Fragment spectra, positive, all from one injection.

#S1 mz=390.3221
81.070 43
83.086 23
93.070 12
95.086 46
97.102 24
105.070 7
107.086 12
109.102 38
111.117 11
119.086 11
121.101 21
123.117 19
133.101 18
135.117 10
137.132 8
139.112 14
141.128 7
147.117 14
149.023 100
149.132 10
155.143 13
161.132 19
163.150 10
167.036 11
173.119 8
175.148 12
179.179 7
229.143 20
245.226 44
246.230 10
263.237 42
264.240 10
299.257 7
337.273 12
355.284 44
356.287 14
Ion formula C21H44NO5+; adduct and structure open. Class: Fatty Acyls. Confidence 0.99. It comes off at 5.4 min.
Peak formulas, by exact mass: 81.070: C6H9+; 83.086: C6H11+; 93.070: C7H9+; 95.086: C7H11+; 97.102: C7H13+; 105.070: C8H9+; 107.086: C8H11+; 109.102: C8H13+; 111.117: C8H15+; 119.086: C9H11+; 121.101: C9H13+; 123.117: C9H15+; 133.101: C10H13+; 135.117: C10H15+; 137.132: C10H17+; 139.112: C9H15O+; 141.128: C9H17O+; 147.117: C11H15+; 149.132: C11H17+; 155.143: C10H19O+; 161.132: C12H17+; 175.148: C13H19+; 179.179: C13H23+; 245.226: C18H29+; 263.237: C18H31O+; 299.257: C18H35O3+ loss of C3H9NO2; 337.273: C21H37O3+ loss of 2 H2O + NH3; 355.284: C21H39O4+ loss of H2O + NH3

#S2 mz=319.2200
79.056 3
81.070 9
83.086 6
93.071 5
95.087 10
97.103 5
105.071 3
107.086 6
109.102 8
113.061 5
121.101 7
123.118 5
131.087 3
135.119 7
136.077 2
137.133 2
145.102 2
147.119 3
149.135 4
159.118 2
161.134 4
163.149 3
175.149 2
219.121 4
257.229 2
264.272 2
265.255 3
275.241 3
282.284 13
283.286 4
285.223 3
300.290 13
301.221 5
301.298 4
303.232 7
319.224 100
By mass alone: 163.149 C12H19+, 145.102 C11H13+, 137.133 C10H17+, 121.101 C9H13+, 109.102 C8H13+, 107.086 C8H11+, 83.086 C6H11+, 81.070 C6H9+. No confident formula. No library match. It comes off at 5.5 min.

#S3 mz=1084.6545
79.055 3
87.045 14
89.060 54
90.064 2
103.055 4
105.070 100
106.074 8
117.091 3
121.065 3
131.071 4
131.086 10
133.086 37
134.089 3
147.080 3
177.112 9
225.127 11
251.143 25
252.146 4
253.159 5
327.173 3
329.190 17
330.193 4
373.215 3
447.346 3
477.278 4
By mass alone: 131.086 C10H11+, 105.070 C8H9+, 89.060 C4H9O2+, 87.045 C4H7O2+. No confident formula. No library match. It comes off at 5.5 min.

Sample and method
Organism: Zea mays
MS platform: Q-Exactive
Health: healthy
Method: Q-Exactive LC-MS/MS
Title: 3D-Maize I
